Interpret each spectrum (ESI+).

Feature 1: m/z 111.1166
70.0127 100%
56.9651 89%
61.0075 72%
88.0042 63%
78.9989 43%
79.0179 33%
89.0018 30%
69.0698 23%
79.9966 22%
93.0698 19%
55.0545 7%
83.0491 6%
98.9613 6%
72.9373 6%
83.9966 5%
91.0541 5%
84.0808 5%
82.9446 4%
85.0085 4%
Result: Ion formula C8H15+; adduct and structure open. Possibly formed in the source. Some main peaks are unassigned, so the spectrum may be mixed. It comes off at 8.6 min.

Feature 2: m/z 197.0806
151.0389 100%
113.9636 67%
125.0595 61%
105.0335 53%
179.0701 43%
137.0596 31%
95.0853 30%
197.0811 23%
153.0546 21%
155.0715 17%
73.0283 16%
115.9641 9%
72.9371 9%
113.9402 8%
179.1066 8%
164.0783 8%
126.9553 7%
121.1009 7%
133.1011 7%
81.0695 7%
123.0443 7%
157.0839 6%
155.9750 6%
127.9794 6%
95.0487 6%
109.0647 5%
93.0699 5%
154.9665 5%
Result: [M+H]+ of C10H12O4; best candidate, uncertain: beta-Hydroxypropiovanillone, COc1cc(C(=O)CCO)ccc1O. Estimated probability 0.61. It comes off at 8.5 min.
Structure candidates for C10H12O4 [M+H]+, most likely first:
61% beta-Hydroxypropiovanillone, COc1cc(C(=O)CCO)ccc1O
3% 2,4'-dihydroxy-3'-methoxypropiophenone, COc1cc(C(=O)C(C)O)ccc1O
36% something else
Fragment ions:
m/z 197.0811 C10H13O4+ (precursor)
m/z 179.0701 C10H11O3+ loss of H2O
m/z 153.0546 C8H9O3+ loss of C2H4O
m/z 151.0389 C8H7O3+ loss of C2H6O
m/z 137.0596 C8H9O2+ loss of C2H4O2
m/z 125.0595 C7H9O2+ loss of C3H4O2
m/z 123.0443 C7H7O2+ loss of C3H6O2
m/z 109.0647 C7H9O+ loss of C3H4O3
m/z 105.0335 C7H5O+ loss of C3H8O3
m/z 95.0853 C7H11+
m/z 95.0487 C6H7O+
m/z 93.0699 C7H9+
m/z 81.0695 C6H9+
m/z 73.0283 C3H5O2+

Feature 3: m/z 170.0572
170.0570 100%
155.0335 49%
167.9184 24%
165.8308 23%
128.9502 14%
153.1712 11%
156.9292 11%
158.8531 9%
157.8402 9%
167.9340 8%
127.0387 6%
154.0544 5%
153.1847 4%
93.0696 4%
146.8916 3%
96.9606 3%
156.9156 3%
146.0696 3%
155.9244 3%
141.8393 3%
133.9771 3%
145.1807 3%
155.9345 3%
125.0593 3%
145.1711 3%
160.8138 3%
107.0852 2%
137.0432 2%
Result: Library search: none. Formula: undetermined. By mass alone: 93.0696 C7H9+. It comes off at 8.4 min.

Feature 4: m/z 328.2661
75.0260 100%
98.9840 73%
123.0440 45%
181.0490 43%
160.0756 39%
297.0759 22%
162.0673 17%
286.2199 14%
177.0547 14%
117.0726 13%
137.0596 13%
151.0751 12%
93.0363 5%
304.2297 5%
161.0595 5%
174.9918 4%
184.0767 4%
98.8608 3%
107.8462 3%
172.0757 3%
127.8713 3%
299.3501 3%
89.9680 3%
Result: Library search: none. Formula: undetermined. Mass differences fit C3H6 to 286.2199. By mass alone: 123.0440 C7H7O2+. It comes off at 8.5 min.

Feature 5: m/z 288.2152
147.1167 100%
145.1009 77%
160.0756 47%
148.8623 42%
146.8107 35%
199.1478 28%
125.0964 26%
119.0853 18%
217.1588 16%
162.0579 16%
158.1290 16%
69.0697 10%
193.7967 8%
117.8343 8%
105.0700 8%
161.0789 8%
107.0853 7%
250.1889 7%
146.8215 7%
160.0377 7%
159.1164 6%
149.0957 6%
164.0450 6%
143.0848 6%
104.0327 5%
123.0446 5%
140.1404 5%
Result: Ion C15H30NO4+, likely [M+NH4]+ of C15H26O4; structure open. A better scan would help confirm this. Estimated probability 0.79. It comes off at 8.4 min.
Fragment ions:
m/z 217.1588 C15H21O+ loss of H9NO3
m/z 199.1478 C15H19+ loss of H11NO4
m/z 159.1164 C12H15+
m/z 149.0957 C10H13O+
m/z 147.1167 C11H15+
m/z 145.1009 C11H13+
m/z 143.0848 C11H11+
m/z 125.0964 C8H13O+
m/z 123.0446 C7H7O2+
m/z 119.0853 C9H11+
m/z 107.0853 C8H11+
m/z 105.0700 C8H9+
m/z 69.0697 C5H9+

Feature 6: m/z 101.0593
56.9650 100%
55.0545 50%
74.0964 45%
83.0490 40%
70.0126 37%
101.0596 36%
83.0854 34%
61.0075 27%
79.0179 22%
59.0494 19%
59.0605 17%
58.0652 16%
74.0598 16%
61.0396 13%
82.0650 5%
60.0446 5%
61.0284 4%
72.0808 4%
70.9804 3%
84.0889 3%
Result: Ion C5H9O2+, likely [M+H]+ of C5H8O2; structure open. Some main peaks are unassigned, so the spectrum may be mixed. It comes off at 8.4 min.

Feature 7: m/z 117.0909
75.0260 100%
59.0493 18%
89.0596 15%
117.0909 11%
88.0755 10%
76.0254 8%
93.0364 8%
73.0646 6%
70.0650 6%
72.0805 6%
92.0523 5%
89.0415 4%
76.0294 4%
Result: Tentative composition C6H13O2+. The call may need more than this one scan. Some main peaks are unassigned, so the spectrum may be mixed. It comes off at 8.5 min.

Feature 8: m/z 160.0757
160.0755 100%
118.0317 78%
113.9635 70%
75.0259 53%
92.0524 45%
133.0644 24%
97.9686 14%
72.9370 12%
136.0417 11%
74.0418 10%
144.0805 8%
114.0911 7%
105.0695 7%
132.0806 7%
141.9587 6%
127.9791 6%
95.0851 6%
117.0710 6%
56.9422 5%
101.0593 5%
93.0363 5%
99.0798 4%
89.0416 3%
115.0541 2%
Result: Tentative composition C10H10NO+. The call may need more than this one scan. Some main peaks are unassigned, so the spectrum may be mixed. It comes off at 8.6 min.

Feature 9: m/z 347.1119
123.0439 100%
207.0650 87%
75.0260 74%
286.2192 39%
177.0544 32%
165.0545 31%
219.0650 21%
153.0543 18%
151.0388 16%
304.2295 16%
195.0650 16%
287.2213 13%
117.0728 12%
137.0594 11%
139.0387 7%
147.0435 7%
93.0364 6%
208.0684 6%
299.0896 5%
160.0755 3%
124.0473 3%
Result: Ion C18H19O7+, likely [M+H]+ of C18H18O7; structure open. Estimated probability 0.86. It comes off at 8.6 min.
Fragment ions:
m/z 299.0896 C17H15O5+ loss of CH4O2
m/z 219.0650 C12H11O4+
m/z 207.0650 C11H11O4+
m/z 195.0650 C10H11O4+
m/z 177.0544 C10H9O3+
m/z 165.0545 C9H9O3+
m/z 153.0543 C8H9O3+
m/z 151.0388 C8H7O3+
m/z 147.0435 C9H7O2+
m/z 139.0387 C7H7O3+
m/z 137.0594 C8H9O2+
m/z 123.0439 C7H7O2+

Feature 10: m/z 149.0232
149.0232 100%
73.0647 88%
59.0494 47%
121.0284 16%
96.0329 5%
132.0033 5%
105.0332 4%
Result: Ion formula C8H5O3+; adduct and structure open. Possibly formed in the source. Some main peaks are unassigned, so the spectrum may be mixed. It comes off at 8.5 min.

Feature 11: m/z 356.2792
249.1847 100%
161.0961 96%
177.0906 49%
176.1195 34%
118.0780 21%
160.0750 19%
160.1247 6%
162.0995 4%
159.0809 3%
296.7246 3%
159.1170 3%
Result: Tentative composition C20H38NO4+. Estimated probability 0.78. It comes off at 8.5 min.
Fragment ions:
m/z 177.0906 C11H13O2+
m/z 176.1195 C12H16O+•
m/z 161.0961 C11H13O+
m/z 160.0750 C10H10NO+
m/z 118.0780 C9H10+•

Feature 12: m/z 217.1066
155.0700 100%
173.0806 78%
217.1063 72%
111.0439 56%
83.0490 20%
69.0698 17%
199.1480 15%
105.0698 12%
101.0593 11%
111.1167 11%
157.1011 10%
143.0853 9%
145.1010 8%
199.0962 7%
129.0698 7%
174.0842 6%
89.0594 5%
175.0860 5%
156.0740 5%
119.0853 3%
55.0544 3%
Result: Tentatively Lactone G (AA-DEG), O=C1CCCCC(=O)OCCOCCO1 or a related isomer (C10H16O5, [M+H]+). Estimated probability 0.65. It comes off at 8.5 min.
Structure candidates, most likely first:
46% Lactone G (AA-DEG), O=C1CCCCC(=O)OCCOCCO1 as [M+H]+
7% bis(2-hydroxyethyl) hexanedioate, O=C(CCCCC(=O)OCCO)OCCO as [M+H-H2O]+
6% 6-[2-(2-hydroxyethoxy)ethoxy]-6-oxohexanoic acid, O=C(O)CCCCC(=O)OCCOCCO as [M+H-H2O]+
41% something else
Fragment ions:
m/z 217.1063 C10H17O5+ (precursor)
m/z 199.0962 C10H15O4+ loss of H2O
m/z 173.0806 C8H13O4+ loss of C2H4O
m/z 155.0700 C8H11O3+ loss of C2H6O2
m/z 111.1167 C8H15+
m/z 111.0439 C6H7O2+
m/z 105.0698 C8H9+
m/z 101.0593 C5H9O2+
m/z 89.0594 C4H9O2+
m/z 83.0490 C5H7O+
m/z 69.0698 C5H9+

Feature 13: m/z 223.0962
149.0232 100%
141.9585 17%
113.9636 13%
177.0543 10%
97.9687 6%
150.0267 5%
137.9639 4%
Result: [M+H]+ of C12H14O4; best candidate, uncertain: Diethyl phthalate, CCOC(=O)c1ccccc1C(=O)OCC. Likely class: Benzene and substituted derivatives. Estimated probability 0.63. It comes off at 8.5 min.
Structure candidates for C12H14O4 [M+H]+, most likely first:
63% Diethyl phthalate, CCOC(=O)c1ccccc1C(=O)OCC
37% something else
Fragment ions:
m/z 177.0543 C10H9O3+ loss of C2H6O
m/z 149.0232 C8H5O3+ loss of C4H10O

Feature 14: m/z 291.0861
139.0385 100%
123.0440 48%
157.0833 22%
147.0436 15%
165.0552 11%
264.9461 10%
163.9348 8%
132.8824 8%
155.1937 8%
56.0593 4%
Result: [M+H]+ of C15H14O6, probably epicatechin, Oc1cc(O)c2c(c1)OC(c1ccc(O)c(O)c1)C(O)C2. Likely class: Flavonoids. Estimated probability 0.80. It comes off at 8.5 min.
Structure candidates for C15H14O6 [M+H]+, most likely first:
80% epicatechin, Oc1cc(O)c2c(c1)OC(c1ccc(O)c(O)c1)C(O)C2
20% something else
Fragment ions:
m/z 165.0552 C9H9O3+
m/z 147.0436 C9H7O2+
m/z 139.0385 C7H7O3+
m/z 123.0440 C7H7O2+

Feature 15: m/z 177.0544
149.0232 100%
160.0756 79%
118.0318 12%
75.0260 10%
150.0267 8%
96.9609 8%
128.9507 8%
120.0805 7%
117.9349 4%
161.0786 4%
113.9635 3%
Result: Likely Monoethyl phthalate, CCOC(=O)c1ccccc1C(=O)O or a close isomer (C10H10O4, [M+H-H2O]+). Estimated probability 0.87. It comes off at 8.4 min.
Structure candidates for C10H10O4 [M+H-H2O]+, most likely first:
20% Monoethyl phthalate, CCOC(=O)c1ccccc1C(=O)O
80% something else
Fragment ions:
m/z 149.0232 C8H5O3+ loss of C2H4

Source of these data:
Listed for the study as a whole: Aspergillaceae sp., Meruliaceae sp.
Mass spectrometer: Q Exactive Plus
Preparation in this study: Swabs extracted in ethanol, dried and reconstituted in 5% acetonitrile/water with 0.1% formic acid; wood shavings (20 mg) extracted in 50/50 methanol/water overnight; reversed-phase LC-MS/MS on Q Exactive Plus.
Material: unwetted wood shavings
Extract: 50/50 methanol/water
Project: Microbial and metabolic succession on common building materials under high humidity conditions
Keywords: metabolomics, built environment, wood
Accession: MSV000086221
